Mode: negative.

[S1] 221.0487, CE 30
{"peak_mz": [59.013, 74.990, 87.008, 115.021, 133.032, 136.990, 214.764, 221.049], "h": [34, 49, 82, 93, 999, 48, 20, 521], "assignment": ["", "C2H3OS-", "C3H3O3-", "C5H7OS-", "C5H9O2S- loss of C3H4O3", "C3H5O4S- loss of C5H8O", "", "precursor"]}
Interpretation: Ion formula probably C8H13O5S-. Eluted at 7.7 min.

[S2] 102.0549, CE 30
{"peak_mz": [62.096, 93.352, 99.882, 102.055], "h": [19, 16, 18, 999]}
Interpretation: Ion formula C4H8NO2-; adduct and structure open. May be an in-source fragment. Eluted at 8.7 min.

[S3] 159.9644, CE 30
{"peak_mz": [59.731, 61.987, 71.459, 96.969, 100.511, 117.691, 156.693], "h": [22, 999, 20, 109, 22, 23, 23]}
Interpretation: Reads as salt cluster ion (H3NO7P-). A better scan would help confirm this. Eluted at 9.8 min.

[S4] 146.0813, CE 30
{"peak_mz": [54.388, 60.177, 68.443, 100.076, 128.071, 146.081], "h": [21, 25, 21, 134, 24, 999], "assignment": ["", "", "", "C5H10NO- loss of CH2O2", "C6H10NO2- loss of H2O", "precursor"]}
Interpretation: Ion formula C6H12NO3-; adduct and structure open. A better scan would help confirm this. Eluted at 8.1 min.

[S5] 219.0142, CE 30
{"peak_mz": [57.033, 71.012, 72.992, 99.008, 111.007, 112.986, 129.018, 163.040, 201.241, 213.113, 213.139], "h": [323, 576, 137, 999, 220, 237, 488, 138, 154, 739, 796], "assignment": ["C3H5O-", "C3H3O2-", "C2HO3-", "C4H3O3-", "C5H3O3-", "C4HO4-", "C5H5O4- loss of C2H2O4", "", "", "", ""]}
Interpretation: Ion formula probably C7H7O8-. Eluted at 6.2 min.

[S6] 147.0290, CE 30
{"peak_mz": [57.033, 59.013, 61.987, 71.012, 75.007, 80.897, 85.028, 87.008, 99.007, 108.915, 129.018, 147.029], "h": [147, 421, 999, 54, 160, 39, 316, 361, 40, 37, 158, 270], "assignment": ["C3H5O- loss of C2H2O4", "C2H3O2- loss of C3H4O3", "", "C3H3O2- loss of C2H4O3", "C2H3O3- loss of C3H4O2", "", "C4H5O2- loss of CH2O3", "C3H3O3- loss of C2H4O2", "", "", "C5H5O4- loss of H2O", "precursor"]}
Interpretation: Ion formula C5H7O5-; adduct and structure open. Eluted at 8.0 min.

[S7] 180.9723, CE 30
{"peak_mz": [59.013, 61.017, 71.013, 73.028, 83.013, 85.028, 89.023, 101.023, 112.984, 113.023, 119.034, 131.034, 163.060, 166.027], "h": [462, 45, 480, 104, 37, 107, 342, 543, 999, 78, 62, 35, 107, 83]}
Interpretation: Ion formula probably C3HF3NaO4-. Another ion of the same compound would help confirm this. Much of the strong signal is not assigned to this ion. Eluted at 7.6 min.

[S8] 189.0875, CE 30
{"peak_mz": [74.023, 82.029, 84.044, 112.039, 127.050, 128.034, 141.066, 143.082, 145.097, 153.066, 169.061, 171.077, 189.088], "h": [22, 69, 23, 25, 28, 134, 31, 45, 20, 333, 82, 999, 367], "assignment": ["", "C4H4NO-", "", "", "", "C5H6NO3- loss of C2H7NO", "", "C6H11N2O2- loss of CH2O2", "", "C7H9N2O2- loss of 2 H2O", "", "C7H11N2O3- loss of H2O", "precursor"]}
Interpretation: [M-H]- of C7H14N2O4; best candidate, uncertain: n5-(2-hydroxyethyl)-l-glutamine, NC(CCC(=O)NCCO)C(=O)O. Likely class: Carboxylic acids and derivatives. Eluted at 8.4 min.
Possible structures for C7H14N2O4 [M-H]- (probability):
- n5-(2-hydroxyethyl)-l-glutamine, NC(CCC(=O)NCCO)C(=O)O: 64%
- none of these: 36%

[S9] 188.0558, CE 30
{"peak_mz": [59.013, 98.024, 99.925, 100.932, 102.055, 114.055, 115.920, 116.927, 128.034, 142.050, 144.066, 170.045, 175.941, 188.056], "h": [269, 146, 999, 143, 514, 138, 518, 400, 744, 252, 469, 224, 182, 640], "assignment": ["C2H3O2-", "C4H4NO2- loss of C3H6O3", "", "", "C4H8NO2- loss of C3H2O3", "C5H8NO2- loss of C2H2O3", "", "", "C5H6NO3- loss of C2H4O2", "C6H8NO3- loss of CH2O2", "C6H10NO3- loss of CO2", "C7H8NO4- loss of H2O", "", "precursor"]}
Interpretation: Ion formula C7H10NO5-; adduct and structure open. Likely class: Carboxylic acids and derivatives. Eluted at 8.2 min.

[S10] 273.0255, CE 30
{"peak_mz": [85.028, 97.028, 99.008, 111.008, 117.018, 123.044, 125.023, 154.998, 169.014, 185.045, 229.035, 273.026], "h": [53, 25, 283, 999, 75, 22, 280, 196, 137, 52, 209, 195], "assignment": ["C4H5O2-", "", "C4H3O3-", "C5H3O3-", "C4H5O4-", "", "C6H5O3-", "", "C7H5O5-", "C8H9O5- loss of C2O4", "C9H9O7- loss of CO2", ""]}
Interpretation: C10H9O9-; most likely C10H10O9 as [M-H]-. No structure assigned. Likely class: Carboxylic acids and derivatives. Eluted at 6.2 min.
Possible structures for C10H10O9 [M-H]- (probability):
- O=C(O)CC1(O)CC(=O)OC(=O)CCC(=O)OC1=O (in silico): 13%
- none of these: 87%

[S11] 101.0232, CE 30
{"peak_mz": [54.931, 59.013, 73.028, 101.024], "h": [159, 679, 999, 782], "assignment": ["", "C2H3O2- loss of C2H2O", "C3H5O2- loss of CO", "precursor"]}
Interpretation: Ion formula probably C4H5O3-. A better scan would help confirm this. Eluted at 10.0 min.

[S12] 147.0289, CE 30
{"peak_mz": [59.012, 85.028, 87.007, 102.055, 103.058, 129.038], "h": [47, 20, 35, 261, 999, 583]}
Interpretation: Ion formula C5H7O5-; adduct and structure open. Much of the strong signal is not assigned to this ion. The spectrum may be mixed. Eluted at 8.6 min.

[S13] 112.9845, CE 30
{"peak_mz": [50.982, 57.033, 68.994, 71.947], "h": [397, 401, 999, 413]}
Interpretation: [M-H]- of C2HF3O2, probably Trifluoroacetic acid, O=C(O)C(F)(F)F. Eluted at 8.9 min.

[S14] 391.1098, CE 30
{"peak_mz": [75.008, 129.019, 155.067, 159.029, 195.050, 202.928], "h": [54, 46, 25, 44, 999, 34], "assignment": ["C2H3O3-", "C5H5O4-", "", "C6H7O5-", "C6H11O7-", ""]}
Interpretation: Ion formula C12H23O14-; adduct and structure open. A better scan would help confirm this. Eluted at 9.1 min.

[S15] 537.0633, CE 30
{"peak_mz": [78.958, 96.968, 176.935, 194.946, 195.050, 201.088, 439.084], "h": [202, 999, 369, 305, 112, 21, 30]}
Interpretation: Reads as inorganic or metal-containing ion. Eluted at 9.4 min.

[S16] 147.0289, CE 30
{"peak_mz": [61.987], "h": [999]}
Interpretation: Ion formula C5H7O5-; adduct and structure open. A better scan would help confirm this. Much of the strong signal is not assigned to this ion. The spectrum may be mixed. Eluted at 10.3 min.

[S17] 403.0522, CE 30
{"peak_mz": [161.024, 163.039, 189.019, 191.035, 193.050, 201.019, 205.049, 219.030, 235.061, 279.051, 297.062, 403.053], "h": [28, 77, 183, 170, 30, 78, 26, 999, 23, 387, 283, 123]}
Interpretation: Tentative formulas, best first: C12H19O13S- (98% of fragment height); C14H16N2O10P- (98% of fragment height). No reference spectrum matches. Eluted at 6.1 min.

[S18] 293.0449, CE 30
{"peak_mz": [71.013, 74.023, 78.958, 96.968, 99.055, 115.003, 131.045, 143.045, 148.990, 176.935, 177.033, 194.946, 195.050, 293.045], "h": [215, 74, 88, 999, 99, 842, 133, 403, 339, 435, 715, 432, 83, 182], "assignment": ["C3H3O2-", "C2H4NO2-", "", "", "C4H7N2O-", "C4H3O4-", "C4H7N2O3-", "C5H7N2O3-", "C4H5O4S-", "", "C5H9N2O3S-", "", "C6H11O7- loss of C3H2N2S", "precursor"]}
Interpretation: C9H13N2O7S-; most likely C9H14N2O7S as [M-H]-. No structure assigned. Likely class: Carboxylic acids and derivatives. The spectrum may be mixed. Eluted at 9.3 min.
Possible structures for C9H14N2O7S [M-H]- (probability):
- NC(CSC(CC(=O)O)C(=O)O)C(=O)NCC(=O)O (in silico): 22%
- none of these: 78%

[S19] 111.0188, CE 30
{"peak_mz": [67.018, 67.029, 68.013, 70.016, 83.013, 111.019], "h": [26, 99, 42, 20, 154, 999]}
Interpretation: Ion formula probably C4H3N2O2-. This spectrum alone may not be enough to confirm it. Eluted at 7.3 min.

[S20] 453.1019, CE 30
{"peak_mz": [78.958, 110.984], "h": [401, 999], "assignment": ["O3P-", "CH4O4P-"]}
Interpretation: Ion formula probably C13H26O15P-. Eluted at 8.3 min.

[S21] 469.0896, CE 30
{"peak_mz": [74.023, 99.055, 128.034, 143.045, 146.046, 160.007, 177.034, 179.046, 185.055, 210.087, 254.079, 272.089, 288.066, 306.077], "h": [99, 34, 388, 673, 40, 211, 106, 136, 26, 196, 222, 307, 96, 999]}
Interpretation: Small ions: 74.023 C2H4NO2-. Tentative formulas, best first: C19H21N2O10S- (98% of fragment height). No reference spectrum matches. Eluted at 8.9 min.

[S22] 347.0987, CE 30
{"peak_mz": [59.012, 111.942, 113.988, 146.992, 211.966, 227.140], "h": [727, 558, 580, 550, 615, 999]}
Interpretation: Ion formula probably C14H19O10-. A better scan would help confirm this. Much of the strong signal is not assigned to this ion. Eluted at 6.7 min.

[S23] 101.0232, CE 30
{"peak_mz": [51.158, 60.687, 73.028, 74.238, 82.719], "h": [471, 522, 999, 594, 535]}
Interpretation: Ion formula C4H5O3-; adduct and structure open. A better scan would help confirm this. Much of the strong signal is not assigned to this ion. Eluted at 6.8 min.

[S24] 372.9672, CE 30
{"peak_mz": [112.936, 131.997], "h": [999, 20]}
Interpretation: Reads as inorganic or metal-containing ion. Eluted at 9.8 min.

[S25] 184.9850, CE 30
{"peak_mz": [78.958, 96.968, 166.974, 184.985], "h": [999, 408, 29, 141], "assignment": ["O3P-", "H2O4P- loss of C3H4O3", "", "precursor"]}
Interpretation: [M-H]- of C3H7O7P; best candidate, uncertain: 3-phosphoglyceric acid, O=C(O)C(O)COP(=O)(O)O. Eluted at 9.5 min.
Possible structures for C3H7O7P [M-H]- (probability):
- 3-phosphoglyceric acid, O=C(O)C(O)COP(=O)(O)O: 59%
- 2-phosphoglyceric acid, O=C(O)C(CO)OP(=O)(O)O: 22%
- phosphono 2,3-dihydroxypropanoate, O=C(OP(=O)(O)O)C(O)CO: 3%
- none of these: 16%

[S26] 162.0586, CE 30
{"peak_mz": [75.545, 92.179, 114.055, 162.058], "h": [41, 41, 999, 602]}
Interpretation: Ion formula probably C6H10NO4-. The selected precursor is its M+2 isotope peak. Eluted at 7.0 min.

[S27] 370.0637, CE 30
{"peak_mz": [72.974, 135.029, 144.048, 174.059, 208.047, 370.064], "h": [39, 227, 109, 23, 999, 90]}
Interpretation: Tentative formulas, best first: C12H20NO8S2- (100% of fragment height); C14H17N3O5PS- (100% of fragment height). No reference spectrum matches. Eluted at 7.5 min.

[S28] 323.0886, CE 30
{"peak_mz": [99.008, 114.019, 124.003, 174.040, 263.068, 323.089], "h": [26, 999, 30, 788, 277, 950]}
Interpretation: Losses from the precursor: C2H4O2 to 263.068. Tentative formulas, best first: C14H15N2O7- (100% of fragment height). If right, neutral C14H16N2O7, [M-H]-. Assuming C14H15N2O7-: main product ions: 263.068 C12H11N2O5-, 174.040 C6H8NO5-, 114.019 C4H4NO3-. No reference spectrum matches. Eluted at 6.1 min.

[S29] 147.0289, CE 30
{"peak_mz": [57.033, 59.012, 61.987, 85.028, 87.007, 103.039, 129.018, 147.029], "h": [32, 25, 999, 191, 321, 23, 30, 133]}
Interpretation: Ion formula C5H7O5-; adduct and structure open. Much of the strong signal is not assigned to this ion. The spectrum may be mixed. Eluted at 9.5 min.

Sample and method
Organism or sample type: Arabidopsis thaliana
Instrument: Thermo Q Exactive HF hybrid Orbitrap
Method: HILIC amide, negative mode
Material: plant tissue
Data set: Arabidopsis Nit1 knockout metabolomics
Accession: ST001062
